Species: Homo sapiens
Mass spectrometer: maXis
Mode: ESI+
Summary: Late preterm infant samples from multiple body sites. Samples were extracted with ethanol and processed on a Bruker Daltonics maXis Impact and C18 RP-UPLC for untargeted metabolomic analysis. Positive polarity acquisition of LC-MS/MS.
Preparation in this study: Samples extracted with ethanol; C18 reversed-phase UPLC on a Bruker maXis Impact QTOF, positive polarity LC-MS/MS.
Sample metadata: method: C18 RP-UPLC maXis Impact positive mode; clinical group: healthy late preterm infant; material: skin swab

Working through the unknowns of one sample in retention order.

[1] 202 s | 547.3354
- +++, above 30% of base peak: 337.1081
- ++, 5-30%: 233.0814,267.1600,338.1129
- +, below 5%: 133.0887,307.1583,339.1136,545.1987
Composition C24H51O13+; not identified further. This scan alone may not settle the call. Much of the strong signal is not assigned to this ion.

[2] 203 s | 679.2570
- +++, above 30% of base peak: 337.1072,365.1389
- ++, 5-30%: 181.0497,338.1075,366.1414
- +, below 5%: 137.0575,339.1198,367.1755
Tentative composition C38H40NaO10+. This ion alone may not settle the call.
Assigned peaks: 181.0497 C9H9O4+

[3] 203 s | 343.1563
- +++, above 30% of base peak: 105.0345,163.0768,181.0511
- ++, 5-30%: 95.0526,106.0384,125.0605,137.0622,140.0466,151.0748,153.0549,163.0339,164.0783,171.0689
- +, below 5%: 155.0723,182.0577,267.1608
Tentative composition C20H23O5+.
Assigned peaks: 181.0511 C9H9O4+; 163.0768 C10H11O2+; 155.0723 C8H11O3+; 153.0549 C8H9O3+; 151.0748 C9H11O2+; 125.0605 C7H9O2+; 105.0345 C7H5O+
Candidates for C20H22O5 [M+H]+, with the chance of each: Di(propylene glycol) dibenzoate, CC(COCC(C)OC(=O)c1ccccc1)OC(=O)c1ccccc1 (0.13); 2-(2-benzoyloxypropoxy)propyl benzoate, CC(COC(=O)c1ccccc1)OCC(C)OC(=O)c1ccccc1 (0.07); other (0.80)

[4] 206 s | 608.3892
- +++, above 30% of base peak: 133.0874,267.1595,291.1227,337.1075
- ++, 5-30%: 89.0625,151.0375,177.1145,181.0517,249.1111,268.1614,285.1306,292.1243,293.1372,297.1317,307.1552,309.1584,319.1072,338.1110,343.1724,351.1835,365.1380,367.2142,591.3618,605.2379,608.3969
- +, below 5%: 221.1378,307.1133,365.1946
Tentatively HO-PEG13-OH, OCCOCCOCCOCCOCCOCCOCCOCCOCCOCCOCCOCCOCCO (C26H54O14, [M+NH4]+).
Assigned peaks: 591.3618 C26H55O14+ loss of NH3; 307.1552 C17H23O5+; 297.1317 C15H21O6+; 293.1372 C16H21O5+; 291.1227 C16H19O5+; 267.1595 C15H23O4+; 249.1111 C14H17O4+; 221.1378 C10H21O5+; 181.0517 C9H9O4+; 151.0375 C8H7O3+; 133.0874 C6H13O3+
Candidates for C26H54O14 [M+NH4]+, with the chance of each: HO-PEG13-OH, OCCOCCOCCOCCOCCOCCOCCOCCOCCOCCOCCOCCOCCO (0.66); other (0.34)

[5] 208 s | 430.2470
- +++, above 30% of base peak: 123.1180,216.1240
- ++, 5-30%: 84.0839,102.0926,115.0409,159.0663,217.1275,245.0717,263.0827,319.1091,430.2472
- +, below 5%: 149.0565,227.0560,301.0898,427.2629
Likely COC(=O)CCC(=O)OCCN1C(C)(C)CC(OC(=O)CCC(=O)OC)CC1(C)C (C21H35NO8, [M+H]+).
Assigned peaks: 430.2472 precursor; 301.0898 C13H17O8+; 227.0560 C10H11O6+; 216.1240 C10H18NO4+; 159.0663 C7H11O4+ (*CCOC(=O)CCC(=O)OC); 123.1180 C9H15+; 115.0409 C5H7O3+ (*C(=O)CCC(=O)OC); 102.0926 C5H12NO+
Candidates for C21H35NO8 [M+H]+, with the chance of each: COC(=O)CCC(=O)OCCN1C(C)(C)CC(OC(=O)CCC(=O)OC)CC1(C)C (0.76); other (0.24)

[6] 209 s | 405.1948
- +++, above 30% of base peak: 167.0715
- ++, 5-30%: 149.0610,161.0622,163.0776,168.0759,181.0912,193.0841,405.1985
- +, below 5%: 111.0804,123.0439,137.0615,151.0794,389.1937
Ion C22H29O7+, likely [M+H]+ of C22H28O7; structure open.
Assigned peaks: 193.0841 C11H13O3+; 167.0715 C9H11O3+; 163.0776 C10H11O2+; 149.0610 C9H9O2+; 137.0615 C8H9O2+
Candidates, with the chance of each: COc1cc(CCC(=O)CC(O)CCc2cc(OC)c(O)c(OC)c2)ccc1O as [M+H]+ (0.09); 5,5'-Dimethoxysecoisolariciresinol, COc1cc(CC(CO)C(CO)Cc2cc(OC)c(O)c(OC)c2)cc(OC)c1O as [M+H-H2O]+ (0.04); COc1cc(CC(O)C(O)CC(O)CCc2cc(OC)c(O)c(OC)c2)ccc1O as [M+H-H2O]+ (0.04); other (0.83)

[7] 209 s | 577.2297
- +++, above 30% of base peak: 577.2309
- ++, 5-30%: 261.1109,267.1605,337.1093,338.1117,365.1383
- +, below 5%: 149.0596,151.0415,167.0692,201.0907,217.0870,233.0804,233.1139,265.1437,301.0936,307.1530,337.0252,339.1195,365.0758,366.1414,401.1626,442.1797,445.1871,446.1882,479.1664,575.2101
Tentative composition C27H38NaO12+.
Assigned peaks: 577.2309 precursor; 339.1195 C18H20NaO5+; 301.0936 C13H17O8+; 267.1605 C15H23O4+; 233.1139 C12H18NaO3+; 217.0870 C13H13O3+
Candidates for C27H38O12 [M+Na]+, with the chance of each: Ssioriside, COc1cc(CC(CO)C(COC2OCC(O)C(O)C2O)Cc2cc(OC)c(O)c(OC)c2)cc(OC)c1O (0.44); other (0.56)

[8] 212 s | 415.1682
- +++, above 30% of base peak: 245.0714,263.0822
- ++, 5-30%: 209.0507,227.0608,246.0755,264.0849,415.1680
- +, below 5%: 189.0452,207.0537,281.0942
Tentative composition C30H23O2+. Possibly formed in the source. Much of the strong signal is not assigned to this ion.

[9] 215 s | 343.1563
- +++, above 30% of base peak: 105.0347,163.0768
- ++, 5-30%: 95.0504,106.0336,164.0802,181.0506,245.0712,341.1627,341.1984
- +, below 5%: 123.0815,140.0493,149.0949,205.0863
Tentatively Di(propylene glycol) dibenzoate, CC(COCC(C)OC(=O)c1ccccc1)OC(=O)c1ccccc1 (C20H22O5, [M+H]+).
Assigned peaks: 205.0863 C12H13O3+; 181.0506 C9H9O4+; 163.0768 C10H11O2+; 105.0347 C7H5O+; 95.0504 C6H7O+
Candidates for C20H22O5 [M+H]+, with the chance of each: Di(propylene glycol) dibenzoate, CC(COCC(C)OC(=O)c1ccccc1)OC(=O)c1ccccc1 (0.59); 2-(2-benzoyloxypropoxy)propyl benzoate, CC(COC(=O)c1ccccc1)OCC(C)OC(=O)c1ccccc1 (0.11); 3-(3-benzoyloxypropoxy)propyl benzoate, O=C(OCCCOCCCOC(=O)c1ccccc1)c1ccccc1 (0.10); 2-(1-benzoyloxypropan-2-yloxy)propyl benzoate, CC(COC(=O)c1ccccc1)OC(C)COC(=O)c1ccccc1 (0.09); other (0.11)

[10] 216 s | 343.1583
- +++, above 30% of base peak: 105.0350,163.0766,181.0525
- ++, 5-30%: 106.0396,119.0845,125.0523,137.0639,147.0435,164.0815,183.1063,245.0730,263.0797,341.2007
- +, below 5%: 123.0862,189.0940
Likely Di(propylene glycol) dibenzoate, CC(COCC(C)OC(=O)c1ccccc1)OC(=O)c1ccccc1 or a close isomer (C20H22O5, [M+H]+). This scan alone may not settle the call.
Assigned peaks: 163.0766 C10H11O2+; 147.0435 C9H7O2+; 119.0845 C9H11+; 105.0350 C7H5O+
Candidates for C20H22O5 [M+H]+, with the chance of each: Di(propylene glycol) dibenzoate, CC(COCC(C)OC(=O)c1ccccc1)OC(=O)c1ccccc1 (0.39); 2-(2-benzoyloxypropoxy)propyl benzoate, CC(COC(=O)c1ccccc1)OCC(C)OC(=O)c1ccccc1 (0.12); 3-(3-benzoyloxypropoxy)propyl benzoate, O=C(OCCCOCCCOC(=O)c1ccccc1)c1ccccc1 (0.06); 2-(1-benzoyloxypropan-2-yloxy)propyl benzoate, CC(COC(=O)c1ccccc1)OC(C)COC(=O)c1ccccc1 (0.03); other (0.40)

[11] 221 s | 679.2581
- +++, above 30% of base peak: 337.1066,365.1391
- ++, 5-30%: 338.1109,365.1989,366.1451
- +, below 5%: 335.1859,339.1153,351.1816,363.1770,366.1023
Tentative composition C38H40NaO10+. This ion alone may not settle the call.
Assigned peaks: 365.1989 C20H29O6+

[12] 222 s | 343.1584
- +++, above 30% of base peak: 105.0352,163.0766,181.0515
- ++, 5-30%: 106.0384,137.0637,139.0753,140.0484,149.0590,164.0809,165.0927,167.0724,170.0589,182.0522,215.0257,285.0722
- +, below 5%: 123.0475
Ion C20H23O5+, likely [M+H]+ of C20H22O5; structure open. This scan alone may not settle the call.
Assigned peaks: 181.0515 C9H9O4+; 167.0724 C9H11O3+; 165.0927 C10H13O2+; 163.0766 C10H11O2+; 149.0590 C9H9O2+; 139.0753 C8H11O2+; 105.0352 C7H5O+
Candidates for C20H22O5 [M+H]+, with the chance of each: Di(propylene glycol) dibenzoate, CC(COCC(C)OC(=O)c1ccccc1)OC(=O)c1ccccc1 (0.26); 3-(3-benzoyloxypropoxy)propyl benzoate, O=C(OCCCOCCCOC(=O)c1ccccc1)c1ccccc1 (0.04); other (0.70)

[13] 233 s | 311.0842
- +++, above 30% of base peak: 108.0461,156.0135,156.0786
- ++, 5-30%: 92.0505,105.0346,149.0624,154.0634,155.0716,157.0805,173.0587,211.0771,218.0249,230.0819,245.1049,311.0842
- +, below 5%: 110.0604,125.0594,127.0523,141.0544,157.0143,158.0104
[M+H]+ of C12H14N4O4S; a weak lead is Sulfadimethoxine, COc1cc(NS(=O)(=O)c2ccc(N)cc2)nc(OC)n1 or something close to it. This scan alone may not settle the call.
Assigned peaks: 311.0842 precursor; 245.1049 C12H13N4O2+ loss of H2O2S; 156.0135 C6H6NO2S+; 155.0716 C8H11O3+; 127.0523 C5H7N2O2+; 105.0346 C7H5O+; 92.0505 C6H6N+
Candidates for C12H14N4O4S [M+H]+, with the chance of each: Sulfadimethoxine, COc1cc(NS(=O)(=O)c2ccc(N)cc2)nc(OC)n1 (0.20); Sulfadoxine, COc1ncnc(NS(=O)(=O)c2ccc(N)cc2)c1OC (0.06); other (0.74)

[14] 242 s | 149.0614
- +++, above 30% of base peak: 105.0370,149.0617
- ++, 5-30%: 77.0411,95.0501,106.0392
Tentative composition C9H9O2+. This scan alone may not settle the call. Much of the strong signal is not assigned to this ion.

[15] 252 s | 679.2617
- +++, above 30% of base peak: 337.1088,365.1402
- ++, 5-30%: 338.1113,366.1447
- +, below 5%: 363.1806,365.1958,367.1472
Candidate ion formulas, none certain: C33H43O15+, score 0.47.

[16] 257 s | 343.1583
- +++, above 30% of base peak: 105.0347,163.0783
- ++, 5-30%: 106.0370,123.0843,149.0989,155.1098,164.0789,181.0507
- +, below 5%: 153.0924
Composition C20H23O5+; not identified further. This scan alone may not settle the call. Much of the strong signal is not assigned to this ion.

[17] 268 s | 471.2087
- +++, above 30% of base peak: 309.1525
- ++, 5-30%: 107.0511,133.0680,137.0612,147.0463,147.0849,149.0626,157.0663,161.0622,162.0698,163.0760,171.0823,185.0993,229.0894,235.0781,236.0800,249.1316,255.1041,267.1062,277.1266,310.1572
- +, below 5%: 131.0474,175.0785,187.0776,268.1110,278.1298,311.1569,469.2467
Tentative composition C26H31O8+.

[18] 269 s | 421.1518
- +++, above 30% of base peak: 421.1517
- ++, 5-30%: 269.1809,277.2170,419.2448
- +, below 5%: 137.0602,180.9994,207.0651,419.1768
Tentative composition C19H26NaO9+. This scan alone may not settle the call.

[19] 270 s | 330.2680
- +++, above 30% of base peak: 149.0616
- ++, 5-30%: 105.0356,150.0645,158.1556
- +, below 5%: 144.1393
Ion C18H36NO4+, likely [M+H]+ of C18H35NO4; structure open. This scan alone may not settle the call.
Assigned peaks: 158.1556 C9H20NO+; 149.0616 C9H9O2+; 105.0356 C7H5O+
